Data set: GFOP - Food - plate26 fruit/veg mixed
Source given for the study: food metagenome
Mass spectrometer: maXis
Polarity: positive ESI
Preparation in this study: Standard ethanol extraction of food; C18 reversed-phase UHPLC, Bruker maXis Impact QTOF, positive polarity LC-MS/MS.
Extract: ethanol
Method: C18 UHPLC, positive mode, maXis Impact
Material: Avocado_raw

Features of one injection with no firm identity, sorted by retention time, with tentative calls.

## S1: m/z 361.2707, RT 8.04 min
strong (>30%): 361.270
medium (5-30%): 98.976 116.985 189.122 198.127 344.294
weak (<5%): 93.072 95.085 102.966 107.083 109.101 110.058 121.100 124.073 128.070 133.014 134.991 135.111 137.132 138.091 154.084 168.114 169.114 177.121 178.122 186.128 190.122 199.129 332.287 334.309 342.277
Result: Ion formula C21H38NaO3+; adduct and structure open. This ion alone may not settle the call.

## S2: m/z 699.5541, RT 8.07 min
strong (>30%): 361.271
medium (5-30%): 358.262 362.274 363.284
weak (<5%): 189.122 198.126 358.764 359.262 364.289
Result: Best ion formula, uncertain: C42H76NaO6+. Confidence 0.58.
Assigned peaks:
  m/z 363.284 C21H40NaO3+

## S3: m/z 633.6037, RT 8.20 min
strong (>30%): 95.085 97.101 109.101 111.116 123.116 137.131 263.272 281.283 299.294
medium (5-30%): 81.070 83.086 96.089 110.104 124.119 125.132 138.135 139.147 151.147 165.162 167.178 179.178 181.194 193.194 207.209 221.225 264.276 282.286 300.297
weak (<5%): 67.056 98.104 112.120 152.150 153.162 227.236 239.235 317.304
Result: Small ions: 167.178 C12H23+, 165.162 C12H21+, 151.147 C11H19+, 139.147 C10H19+, 137.131 C10H17+, 125.132 C9H17+, 123.116 C9H15+, 111.116 C8H15+, 109.101 C8H13+, 97.101 C7H13+, 95.085 C7H11+, 83.086 C6H11+, 81.070 C6H9+.

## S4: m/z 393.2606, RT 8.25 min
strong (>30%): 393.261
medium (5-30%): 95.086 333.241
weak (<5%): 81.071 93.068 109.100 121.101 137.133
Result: Best ion formula, uncertain: C23H37O5+. Confidence 0.51.
Chance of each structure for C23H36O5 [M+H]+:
  COC(=O)C1CCC2C3(C)CCCC(C)(C)C3CCC23C(OC(C)=O)OCC13, p=14%
  none of these, p=86%
Assigned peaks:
  m/z 81.071 C6H9+
  m/z 95.086 C7H11+
  m/z 109.100 C8H13+
  m/z 121.101 C9H13+
  m/z 333.241 C21H33O3+ (C2H4O2 lost)
  m/z 393.261 C23H37O5+ (precursor)

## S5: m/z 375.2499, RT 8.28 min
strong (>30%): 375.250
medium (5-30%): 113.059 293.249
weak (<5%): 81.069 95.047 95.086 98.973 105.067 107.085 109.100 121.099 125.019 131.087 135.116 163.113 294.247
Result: Tentatively Persenone C, CCC=CCCCCCCCCCC=CC(=O)CC(O)COC(C)=O or a related isomer (C21H36O4, [M+Na]+). This ion alone may not settle the call. Confidence 0.52.
Assigned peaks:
  m/z 81.069 C6H9+
  m/z 95.047 C4H8NaO+
  m/z 107.085 C8H11+
  m/z 109.100 C8H13+
  m/z 113.059 C6H9O2+
  m/z 135.116 C10H15+
  m/z 375.250 C21H36NaO4+ (precursor)

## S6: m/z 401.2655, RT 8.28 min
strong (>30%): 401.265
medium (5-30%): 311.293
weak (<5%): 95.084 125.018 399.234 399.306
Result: Ion formula C23H38NaO4+; adduct and structure open. This ion alone may not settle the call.

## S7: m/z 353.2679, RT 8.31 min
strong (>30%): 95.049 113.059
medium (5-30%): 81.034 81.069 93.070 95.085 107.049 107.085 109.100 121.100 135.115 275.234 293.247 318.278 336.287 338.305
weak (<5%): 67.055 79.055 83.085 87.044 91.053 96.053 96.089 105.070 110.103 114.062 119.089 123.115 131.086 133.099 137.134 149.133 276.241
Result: Tentatively Persenone C, CCC=CCCCCCCCCCC=CC(=O)CC(O)COC(C)=O or a related isomer (C21H36O4, [M+H]+). Confidence 0.56.
Chance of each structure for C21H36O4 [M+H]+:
  Persenone C, CCC=CCCCCCCCCCC=CC(=O)CC(O)COC(C)=O, p=56%
  none of these, p=44%
Assigned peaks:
  m/z 81.034 C5H5O+
  m/z 81.069 C6H9+
  m/z 93.070 C7H9+
  m/z 95.049 C6H7O+
  m/z 95.085 C7H11+
  m/z 107.049 C7H7O+
  m/z 107.085 C8H11+
  m/z 109.100 C8H13+
  m/z 113.059 C6H9O2+
  m/z 121.100 C9H13+
  m/z 149.133 C11H17+
  m/z 275.234 C19H31O+ (C2H6O3 lost)
  m/z 293.247 C19H33O2+ (C2H4O2 lost)

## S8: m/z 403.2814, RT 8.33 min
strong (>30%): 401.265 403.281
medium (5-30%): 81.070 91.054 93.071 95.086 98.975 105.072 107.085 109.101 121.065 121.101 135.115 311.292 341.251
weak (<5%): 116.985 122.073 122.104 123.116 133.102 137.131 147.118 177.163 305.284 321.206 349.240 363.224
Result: Small ions: 121.101 C9H13+, 109.101 C8H13+, 107.085 C8H11+, 95.086 C7H11+, 91.054 C7H7+, 81.070 C6H9+.

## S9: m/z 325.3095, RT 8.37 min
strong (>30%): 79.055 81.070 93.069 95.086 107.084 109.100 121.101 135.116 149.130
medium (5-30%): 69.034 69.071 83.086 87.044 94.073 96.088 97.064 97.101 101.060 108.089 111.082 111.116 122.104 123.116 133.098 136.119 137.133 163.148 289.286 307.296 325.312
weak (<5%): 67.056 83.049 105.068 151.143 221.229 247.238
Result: A weak lead: FA 21:1, C21H40O2, [M+H]+. Confidence 0.67.
Assigned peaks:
  m/z 69.034 C4H5O+
  m/z 79.055 C6H7+
  m/z 81.070 C6H9+
  m/z 83.049 C5H7O+
  m/z 87.044 C4H7O2+
  m/z 93.069 C7H9+
  m/z 95.086 C7H11+
  m/z 97.064 C6H9O+
  m/z 97.101 C7H13+
  m/z 101.060 C5H9O2+
  m/z 107.084 C8H11+
  m/z 109.100 C8H13+
  m/z 111.116 C8H15+
  m/z 121.101 C9H13+
  m/z 123.116 C9H15+
  m/z 135.116 C10H15+
  m/z 137.133 C10H17+
  m/z 163.148 C12H19+
  m/z 289.286 C21H37+ (2 H2O lost)
  m/z 307.296 C21H39O+ (H2O lost)
  m/z 325.312 C21H41O2+ (precursor)

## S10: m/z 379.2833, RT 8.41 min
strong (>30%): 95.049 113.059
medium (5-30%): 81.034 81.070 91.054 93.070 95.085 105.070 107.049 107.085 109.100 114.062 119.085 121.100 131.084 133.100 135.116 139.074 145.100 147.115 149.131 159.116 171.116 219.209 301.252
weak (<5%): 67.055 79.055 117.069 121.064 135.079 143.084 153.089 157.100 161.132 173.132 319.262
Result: Ion C21H40NaO4+, likely [M+Na]+ of C21H40O4; structure open. This ion alone may not settle the call. Confidence 0.74.
Assigned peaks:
  m/z 81.034 C5H5O+
  m/z 81.070 C6H9+
  m/z 91.054 C7H7+
  m/z 93.070 C7H9+
  m/z 95.049 C6H7O+
  m/z 95.085 C7H11+
  m/z 105.070 C8H9+
  m/z 107.049 C7H7O+
  m/z 107.085 C8H11+
  m/z 109.100 C8H13+
  m/z 113.059 C6H9O2+
  m/z 117.069 C9H9+
  m/z 119.085 C9H11+
  m/z 121.064 C8H9O+
  m/z 121.100 C9H13+
  m/z 131.084 C10H11+
  m/z 133.100 C10H13+
  m/z 135.116 C10H15+
  m/z 139.074 C8H11O2+
  m/z 145.100 C11H13+
  m/z 147.115 C11H15+
  m/z 149.131 C11H17+
  m/z 159.116 C12H15+
  m/z 161.132 C12H17+
  m/z 171.116 C13H15+
  m/z 173.132 C13H17+
  m/z 219.209 C16H27+
  m/z 301.252 C21H33O+ (H7NaO3 lost)
  m/z 319.262 C21H35O2+ (H5NaO2 lost)

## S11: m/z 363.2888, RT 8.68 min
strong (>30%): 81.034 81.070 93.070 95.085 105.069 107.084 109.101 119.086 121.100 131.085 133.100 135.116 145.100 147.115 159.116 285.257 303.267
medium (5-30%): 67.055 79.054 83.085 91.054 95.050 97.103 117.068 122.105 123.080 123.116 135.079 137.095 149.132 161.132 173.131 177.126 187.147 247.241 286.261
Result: Best ion formula, uncertain: C23H39O3+. Confidence 0.69.
Assigned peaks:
  m/z 79.054 C6H7+
  m/z 81.070 C6H9+
  m/z 83.085 C6H11+
  m/z 91.054 C7H7+
  m/z 93.070 C7H9+
  m/z 95.050 C6H7O+
  m/z 95.085 C7H11+
  m/z 105.069 C8H9+
  m/z 107.084 C8H11+
  m/z 109.101 C8H13+
  m/z 117.068 C9H9+
  m/z 119.086 C9H11+
  m/z 121.100 C9H13+
  m/z 123.080 C8H11O+
  m/z 123.116 C9H15+
  m/z 131.085 C10H11+
  m/z 133.100 C10H13+
  m/z 135.079 C9H11O+
  m/z 135.116 C10H15+
  m/z 137.095 C9H13O+
  m/z 145.100 C11H13+
  m/z 149.132 C11H17+
  m/z 159.116 C12H15+
  m/z 161.132 C12H17+
  m/z 173.131 C13H17+
  m/z 177.126 C12H17O+
  m/z 187.147 C14H19+
  m/z 247.241 C18H31+
  m/z 285.257 C21H33+ (C2H6O3 lost)
  m/z 303.267 C21H35O+ (C2H4O2 lost)

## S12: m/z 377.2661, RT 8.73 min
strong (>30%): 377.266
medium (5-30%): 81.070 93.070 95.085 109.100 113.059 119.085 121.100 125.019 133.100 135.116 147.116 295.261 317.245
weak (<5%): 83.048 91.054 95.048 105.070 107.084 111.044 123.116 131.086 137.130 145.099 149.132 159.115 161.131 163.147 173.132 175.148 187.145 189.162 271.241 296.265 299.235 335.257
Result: Ion C21H38NaO4+, likely [M+Na]+ of C21H38O4; structure open. A better scan would help confirm this. Confidence 0.91.
Chance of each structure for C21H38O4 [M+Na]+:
  Persenone B, CCCCCCCCCCCCCC=CC(=O)CC(O)COC(C)=O, p=32%
  15-(2-methyl-1,3-dioxolan-2-yl)pentadec-9-en-5-yl acetate, CCCCC(CCCC=CCCCCCC1(C)OCCO1)OC(C)=O, p=6%
  none of these, p=62%
Assigned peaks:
  m/z 81.070 C6H9+
  m/z 83.048 C5H7O+
  m/z 91.054 C7H7+
  m/z 93.070 C7H9+
  m/z 95.048 C6H7O+
  m/z 95.085 C7H11+
  m/z 105.070 C8H9+
  m/z 107.084 C8H11+
  m/z 109.100 C8H13+
  m/z 111.044 C6H7O2+
  m/z 113.059 C6H9O2+
  m/z 119.085 C9H11+
  m/z 121.100 C9H13+
  m/z 123.116 C9H15+
  m/z 125.019 C4H6NaO3+
  m/z 131.086 C10H11+
  m/z 133.100 C10H13+
  m/z 135.116 C10H15+
  m/z 145.099 C11H13+
  m/z 147.116 C11H15+
  m/z 149.132 C11H17+
  m/z 159.115 C12H15+
  m/z 161.131 C12H17+
  m/z 163.147 C12H19+
  m/z 173.132 C13H17+
  m/z 175.148 C13H19+
  m/z 189.162 C14H21+
  m/z 271.241 C20H31+
  m/z 299.235 C21H31O+ (H7NaO3 lost)
  m/z 335.257 C21H35O3+ (H3NaO lost)
  m/z 377.266 C21H38NaO4+ (precursor)

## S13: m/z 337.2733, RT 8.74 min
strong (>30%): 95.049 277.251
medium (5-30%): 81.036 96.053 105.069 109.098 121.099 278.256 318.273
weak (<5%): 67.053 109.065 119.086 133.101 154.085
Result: Ion C21H37O3+, likely [M+H]+ of C21H36O3; structure open. Confidence 0.74.
Chance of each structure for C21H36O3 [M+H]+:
  CCCCCCCCCCCCCCc1ccc(CC(=O)OC)o1 (in silico), p=20%
  [(16E)-4-oxononadeca-16,18-dienyl] acetate, C=CC=CCCCCCCCCCCCC(=O)CCCOC(C)=O, p=5%
  none of these, p=75%
Assigned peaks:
  m/z 95.049 C6H7O+
  m/z 105.069 C8H9+
  m/z 277.251 C19H33O+ (C2H4O2 lost)

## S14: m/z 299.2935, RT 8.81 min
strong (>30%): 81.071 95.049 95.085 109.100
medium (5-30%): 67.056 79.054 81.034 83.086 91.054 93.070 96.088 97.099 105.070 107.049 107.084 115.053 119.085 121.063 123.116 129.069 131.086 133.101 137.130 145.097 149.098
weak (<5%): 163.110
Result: Ion C19H39O2+, likely [M+H]+ of C19H38O2; structure open. Confidence 0.77.
Assigned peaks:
  m/z 79.054 C6H7+
  m/z 81.071 C6H9+
  m/z 83.086 C6H11+
  m/z 93.070 C7H9+
  m/z 95.085 C7H11+
  m/z 107.084 C8H11+
  m/z 109.100 C8H13+
  m/z 123.116 C9H15+

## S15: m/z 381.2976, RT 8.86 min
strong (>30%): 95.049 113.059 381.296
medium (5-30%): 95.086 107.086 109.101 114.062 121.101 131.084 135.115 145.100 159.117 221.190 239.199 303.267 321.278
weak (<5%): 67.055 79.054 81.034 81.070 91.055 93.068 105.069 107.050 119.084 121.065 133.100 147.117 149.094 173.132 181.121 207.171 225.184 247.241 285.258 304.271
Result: Ion C21H42NaO4+, likely [M+Na]+ of C21H42O4; structure open. Class: Fatty Acyls. This ion alone may not settle the call. Confidence 0.85.
Assigned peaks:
  m/z 81.070 C6H9+
  m/z 93.068 C7H9+
  m/z 95.049 C6H7O+
  m/z 95.086 C7H11+
  m/z 107.086 C8H11+
  m/z 109.101 C8H13+
  m/z 113.059 C6H9O2+
  m/z 119.084 C9H11+
  m/z 121.101 C9H13+
  m/z 131.084 C10H11+
  m/z 135.115 C10H15+
  m/z 145.100 C11H13+
  m/z 159.117 C12H15+
  m/z 239.199 C15H27O2+
  m/z 285.258 C21H33+ (H9NaO4 lost)
  m/z 303.267 C21H35O+ (H7NaO3 lost)
  m/z 321.278 C21H37O2+ (H5NaO2 lost)
  m/z 381.296 C21H42NaO4+ (precursor)
